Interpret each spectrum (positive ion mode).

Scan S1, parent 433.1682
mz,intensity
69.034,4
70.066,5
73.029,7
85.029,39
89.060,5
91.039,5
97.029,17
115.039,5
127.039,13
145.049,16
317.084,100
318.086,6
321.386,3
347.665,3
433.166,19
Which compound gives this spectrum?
Small ions: 127.039 C6H7O3+, 115.039 C5H7O3+, 97.029 C5H5O2+, 85.029 C4H5O2+, 73.029 C3H5O2+, 70.066 C4H8N+. It comes off at 1.8 min.

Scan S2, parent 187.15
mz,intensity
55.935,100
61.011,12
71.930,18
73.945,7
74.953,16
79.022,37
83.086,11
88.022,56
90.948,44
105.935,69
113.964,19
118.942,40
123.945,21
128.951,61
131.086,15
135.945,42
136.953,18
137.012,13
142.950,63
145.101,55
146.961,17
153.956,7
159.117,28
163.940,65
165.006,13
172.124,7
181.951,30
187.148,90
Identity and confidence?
Small ions: 159.117 C12H15+, 145.101 C11H13+, 131.086 C10H11+, 83.086 C6H11+. It comes off at 1.8 min.

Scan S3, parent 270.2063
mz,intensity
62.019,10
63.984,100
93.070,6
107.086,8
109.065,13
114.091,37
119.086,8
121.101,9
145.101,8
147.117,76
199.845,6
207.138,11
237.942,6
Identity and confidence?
Small ions: 114.091 C6H12NO+, 109.065 C7H9O+, 107.086 C8H11+, 93.070 C7H9+. It comes off at 2.2 min.

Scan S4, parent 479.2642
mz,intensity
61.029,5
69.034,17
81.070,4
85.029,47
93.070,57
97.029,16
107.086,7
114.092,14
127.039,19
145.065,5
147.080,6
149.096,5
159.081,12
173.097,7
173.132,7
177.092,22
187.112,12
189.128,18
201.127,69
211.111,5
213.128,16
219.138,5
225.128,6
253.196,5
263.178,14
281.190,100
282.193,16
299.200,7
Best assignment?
Small ions: 127.039 C6H7O3+, 114.092 C6H12NO+, 107.086 C8H11+, 97.029 C5H5O2+, 93.070 C7H9+, 85.029 C4H5O2+, 69.034 C4H5O+. It comes off at 2.7 min.

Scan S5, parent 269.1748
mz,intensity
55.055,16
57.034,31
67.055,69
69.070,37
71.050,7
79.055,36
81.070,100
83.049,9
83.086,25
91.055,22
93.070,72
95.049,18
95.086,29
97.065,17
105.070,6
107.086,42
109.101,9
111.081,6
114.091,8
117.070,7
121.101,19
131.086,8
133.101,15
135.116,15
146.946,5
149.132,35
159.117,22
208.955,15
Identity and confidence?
Small ions: 149.132 C11H17+, 111.081 C7H11O+, 109.101 C8H13+, 107.086 C8H11+, 105.070 C8H9+, 97.065 C6H9O+, 95.086 C7H11+, 95.049 C6H7O+, 93.070 C7H9+, 91.055 C7H7+, 83.086 C6H11+, 83.049 C5H7O+, 81.070 C6H9+, 79.055 C6H7+, 71.050 C4H7O+, 69.070 C5H9+, 67.055 C5H7+, 57.034 C3H5O+, 55.055 C4H7+. Possible markers: 91.055 (benzyl or tropylium). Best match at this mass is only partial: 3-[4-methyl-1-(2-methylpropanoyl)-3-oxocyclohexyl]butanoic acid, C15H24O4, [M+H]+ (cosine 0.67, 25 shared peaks). It comes off at 2.8 min.

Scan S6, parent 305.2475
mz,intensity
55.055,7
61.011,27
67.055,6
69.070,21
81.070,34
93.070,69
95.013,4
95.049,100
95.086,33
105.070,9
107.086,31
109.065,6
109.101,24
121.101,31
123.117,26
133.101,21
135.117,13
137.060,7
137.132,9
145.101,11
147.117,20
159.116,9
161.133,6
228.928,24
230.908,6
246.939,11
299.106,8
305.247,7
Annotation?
Small ions: 161.133 C12H17+, 145.101 C11H13+, 137.132 C10H17+, 123.117 C9H15+, 109.101 C8H13+, 109.065 C7H9O+, 107.086 C8H11+, 105.070 C8H9+, 95.086 C7H11+, 95.049 C6H7O+, 93.070 C7H9+, 81.070 C6H9+, 69.070 C5H9+, 67.055 C5H7+, 55.055 C4H7+. It comes off at 2.8 min.

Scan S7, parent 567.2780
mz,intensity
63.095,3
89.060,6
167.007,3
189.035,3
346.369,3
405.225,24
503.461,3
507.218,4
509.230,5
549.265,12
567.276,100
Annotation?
Small ions: 89.060 C4H9O2+. Possible markers: 89.060 (polyethylene glycol unit). It comes off at 3.4 min.

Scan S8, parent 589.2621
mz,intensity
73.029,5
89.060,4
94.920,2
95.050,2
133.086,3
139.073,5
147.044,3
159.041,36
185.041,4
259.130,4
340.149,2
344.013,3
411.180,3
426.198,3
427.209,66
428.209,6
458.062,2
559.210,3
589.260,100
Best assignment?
Small ions: 89.060 C4H9O2+. It comes off at 3.6 min.

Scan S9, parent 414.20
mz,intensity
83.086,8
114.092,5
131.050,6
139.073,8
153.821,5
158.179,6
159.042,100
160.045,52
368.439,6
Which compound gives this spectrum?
Small ions: 114.092 C6H12NO+, 83.086 C6H11+. It comes off at 4.2 min.

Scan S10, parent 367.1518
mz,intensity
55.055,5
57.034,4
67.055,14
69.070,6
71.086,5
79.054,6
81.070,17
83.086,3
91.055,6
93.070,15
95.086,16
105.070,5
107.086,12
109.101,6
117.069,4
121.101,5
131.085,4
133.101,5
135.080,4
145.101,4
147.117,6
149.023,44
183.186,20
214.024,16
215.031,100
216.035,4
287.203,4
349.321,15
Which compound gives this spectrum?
Small ions: 149.023 C8H5O3+, 147.117 C11H15+, 109.101 C8H13+, 107.086 C8H11+, 95.086 C7H11+, 93.070 C7H9+, 91.055 C7H7+, 81.070 C6H9+, 79.054 C6H7+, 71.086 C5H11+, 69.070 C5H9+, 67.055 C5H7+. Possible markers: 149.023 (phthalate). It comes off at 4.2 min.

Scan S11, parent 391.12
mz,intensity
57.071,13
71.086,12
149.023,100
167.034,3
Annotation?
Small ions: 149.023 C8H5O3+, 71.086 C5H11+. Possible markers: 149.023 (phthalate). It comes off at 4.4 min.

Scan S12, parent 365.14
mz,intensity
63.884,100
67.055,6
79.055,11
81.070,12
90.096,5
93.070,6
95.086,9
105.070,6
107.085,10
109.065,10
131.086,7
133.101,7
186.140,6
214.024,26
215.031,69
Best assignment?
Small ions: 131.086 C10H11+, 109.065 C7H9O+, 107.085 C8H11+, 105.070 C8H9+, 95.086 C7H11+, 93.070 C7H9+, 81.070 C6H9+, 79.055 C6H7+, 67.055 C5H7+. It comes off at 4.6 min.

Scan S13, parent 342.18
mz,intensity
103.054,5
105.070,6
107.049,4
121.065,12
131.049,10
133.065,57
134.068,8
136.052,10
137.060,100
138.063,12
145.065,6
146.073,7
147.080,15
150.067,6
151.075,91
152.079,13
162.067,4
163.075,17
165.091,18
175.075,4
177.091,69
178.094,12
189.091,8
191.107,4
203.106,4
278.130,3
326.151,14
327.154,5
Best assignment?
Small ions: 145.065 C10H9O+, 121.065 C8H9O+, 105.070 C8H9+. It comes off at 4.7 min.

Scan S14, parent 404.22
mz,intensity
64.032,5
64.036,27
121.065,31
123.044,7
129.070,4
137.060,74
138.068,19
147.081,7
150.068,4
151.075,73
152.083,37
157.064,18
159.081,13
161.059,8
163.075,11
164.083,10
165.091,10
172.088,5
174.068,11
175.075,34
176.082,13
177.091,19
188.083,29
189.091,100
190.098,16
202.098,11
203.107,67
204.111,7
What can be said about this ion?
Small ions: 123.044 C7H7O2+, 121.065 C8H9O+. It comes off at 4.7 min.

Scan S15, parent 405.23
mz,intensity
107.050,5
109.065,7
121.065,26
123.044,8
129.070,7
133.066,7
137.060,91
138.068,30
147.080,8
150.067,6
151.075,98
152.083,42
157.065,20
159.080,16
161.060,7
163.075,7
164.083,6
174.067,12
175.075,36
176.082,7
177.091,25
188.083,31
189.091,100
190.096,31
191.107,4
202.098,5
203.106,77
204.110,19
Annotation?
Small ions: 129.070 C10H9+, 123.044 C7H7O2+, 121.065 C8H9O+, 109.065 C7H9O+. It comes off at 4.7 min.

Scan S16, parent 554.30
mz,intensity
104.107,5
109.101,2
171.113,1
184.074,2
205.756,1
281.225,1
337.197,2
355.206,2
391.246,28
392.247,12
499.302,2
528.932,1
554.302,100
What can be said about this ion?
Small ions: 109.101 C8H13+, 104.107 C5H14NO+. Possible markers: 104.107 (choline). It comes off at 4.9 min.

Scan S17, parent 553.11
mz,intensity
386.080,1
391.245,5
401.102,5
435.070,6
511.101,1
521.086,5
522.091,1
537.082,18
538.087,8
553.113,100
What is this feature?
Unassigned. It comes off at 4.9 min.

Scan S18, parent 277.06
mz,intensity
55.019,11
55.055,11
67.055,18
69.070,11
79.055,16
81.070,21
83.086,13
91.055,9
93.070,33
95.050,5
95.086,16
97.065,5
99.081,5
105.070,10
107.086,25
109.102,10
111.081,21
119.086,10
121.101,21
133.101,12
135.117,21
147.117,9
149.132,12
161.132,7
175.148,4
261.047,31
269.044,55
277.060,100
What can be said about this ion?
Small ions: 111.081 C7H11O+, 99.081 C6H11O+, 97.065 C6H9O+, 95.086 C7H11+, 95.050 C6H7O+, 93.070 C7H9+, 91.055 C7H7+, 83.086 C6H11+, 81.070 C6H9+, 79.055 C6H7+, 69.070 C5H9+, 67.055 C5H7+, 55.055 C4H7+. Possible markers: 91.055 (benzyl or tropylium). It comes off at 5.0 min.

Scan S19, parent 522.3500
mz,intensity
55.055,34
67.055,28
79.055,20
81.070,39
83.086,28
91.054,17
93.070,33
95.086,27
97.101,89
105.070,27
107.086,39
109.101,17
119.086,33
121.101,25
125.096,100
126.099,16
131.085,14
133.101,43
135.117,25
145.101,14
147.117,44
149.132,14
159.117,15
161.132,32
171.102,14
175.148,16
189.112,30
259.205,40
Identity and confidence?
Ion formula C30H49O7+; adduct and structure open. The selected precursor is its M+1 isotope peak. It comes off at 5.0 min.

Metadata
Source: Euphorbiaceae
Acquired on: Q-Exactive Plus
Preparation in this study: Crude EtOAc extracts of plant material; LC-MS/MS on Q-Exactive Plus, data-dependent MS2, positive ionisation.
Material: plant crude extract
Extract: ethyl acetate
Setting: New Caledonia
Method: Q-Exactive Plus, ddMS2, positive mode
Title: New Caledonian Euphorbiaceae part2
Accession: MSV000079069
